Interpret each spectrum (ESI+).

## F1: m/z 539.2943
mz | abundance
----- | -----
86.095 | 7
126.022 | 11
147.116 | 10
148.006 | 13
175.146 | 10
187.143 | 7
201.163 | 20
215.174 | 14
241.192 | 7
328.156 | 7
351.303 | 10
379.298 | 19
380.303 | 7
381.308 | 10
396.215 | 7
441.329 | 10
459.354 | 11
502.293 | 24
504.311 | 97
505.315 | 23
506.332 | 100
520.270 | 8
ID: No annotation. Retention time: 337 s.

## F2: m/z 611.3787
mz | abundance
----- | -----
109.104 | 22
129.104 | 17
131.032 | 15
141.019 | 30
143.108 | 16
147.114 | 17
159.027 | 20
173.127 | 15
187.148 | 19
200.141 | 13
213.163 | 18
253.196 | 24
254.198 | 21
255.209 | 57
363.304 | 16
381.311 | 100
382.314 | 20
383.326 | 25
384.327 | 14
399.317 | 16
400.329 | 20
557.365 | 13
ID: Small ions: 109.104 C8H13+. Retention time: 335 s.

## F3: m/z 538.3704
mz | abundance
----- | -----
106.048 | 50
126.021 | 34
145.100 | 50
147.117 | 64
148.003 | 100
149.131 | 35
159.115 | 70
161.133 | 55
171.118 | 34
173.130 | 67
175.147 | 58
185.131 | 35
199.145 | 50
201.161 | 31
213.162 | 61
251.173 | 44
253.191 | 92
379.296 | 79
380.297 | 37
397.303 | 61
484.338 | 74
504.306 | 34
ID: Precursor loses 3 H2O to 484.338. Retention time: 308 s.

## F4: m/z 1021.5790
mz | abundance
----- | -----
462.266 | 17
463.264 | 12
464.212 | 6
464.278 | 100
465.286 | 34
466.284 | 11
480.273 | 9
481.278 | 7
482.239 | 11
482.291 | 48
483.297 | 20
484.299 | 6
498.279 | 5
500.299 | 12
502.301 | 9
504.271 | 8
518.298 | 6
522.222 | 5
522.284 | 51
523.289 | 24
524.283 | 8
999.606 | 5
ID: Ion formula probably C52H90N2NaO12S2+. (p = 0.55). Retention time: 296 s.

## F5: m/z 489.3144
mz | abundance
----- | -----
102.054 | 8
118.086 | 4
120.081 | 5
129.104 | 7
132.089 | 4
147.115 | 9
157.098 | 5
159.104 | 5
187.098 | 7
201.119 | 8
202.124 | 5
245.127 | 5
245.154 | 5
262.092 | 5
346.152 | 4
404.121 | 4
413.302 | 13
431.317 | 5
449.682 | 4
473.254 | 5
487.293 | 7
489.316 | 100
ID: Candidate ion formulas, none certain: C28H45N2O3S+ (score 0.09, explains 77%). Small ions: 118.086 C5H12NO2+, 102.054 C4H8NO2+. Retention time: 327 s.

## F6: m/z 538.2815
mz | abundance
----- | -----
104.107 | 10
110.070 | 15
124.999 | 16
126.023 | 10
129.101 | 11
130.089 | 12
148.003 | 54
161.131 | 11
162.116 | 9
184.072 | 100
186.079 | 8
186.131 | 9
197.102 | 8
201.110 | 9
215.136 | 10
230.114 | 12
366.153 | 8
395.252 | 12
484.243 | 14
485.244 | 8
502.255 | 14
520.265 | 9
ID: Small ions: 104.107 C5H14NO+. Retention time: 325 s.

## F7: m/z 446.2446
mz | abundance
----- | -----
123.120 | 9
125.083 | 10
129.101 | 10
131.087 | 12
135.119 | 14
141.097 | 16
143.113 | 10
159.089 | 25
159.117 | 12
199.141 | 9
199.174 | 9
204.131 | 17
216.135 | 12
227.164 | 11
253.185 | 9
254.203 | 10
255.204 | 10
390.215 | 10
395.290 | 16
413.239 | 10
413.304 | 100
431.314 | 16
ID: Small ions: 135.119 C10H15+. Retention time: 327 s.

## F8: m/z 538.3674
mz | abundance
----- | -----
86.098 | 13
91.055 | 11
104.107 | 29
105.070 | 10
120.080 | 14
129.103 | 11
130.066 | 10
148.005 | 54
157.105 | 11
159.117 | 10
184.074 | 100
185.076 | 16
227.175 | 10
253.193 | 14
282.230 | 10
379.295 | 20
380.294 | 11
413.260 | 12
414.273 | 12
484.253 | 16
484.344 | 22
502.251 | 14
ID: Small ions: 104.107 C5H14NO+, 86.098 C5H12N+. Often a marker: 104.107 (choline); isomers are possible. Retention time: 330 s.

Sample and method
Organism: Mus musculus
Acquired on: maXis
Study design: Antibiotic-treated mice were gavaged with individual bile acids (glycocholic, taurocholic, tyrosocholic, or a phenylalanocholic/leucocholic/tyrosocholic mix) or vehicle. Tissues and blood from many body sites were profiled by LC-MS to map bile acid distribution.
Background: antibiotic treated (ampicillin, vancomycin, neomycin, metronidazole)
Treatment: gavage of Taurocholic acid
Extract: methanol-water (7:3)
Material: jejunum
Method: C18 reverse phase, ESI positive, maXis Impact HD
Health: healthy
Project: Antibiotic Mice All Tissue
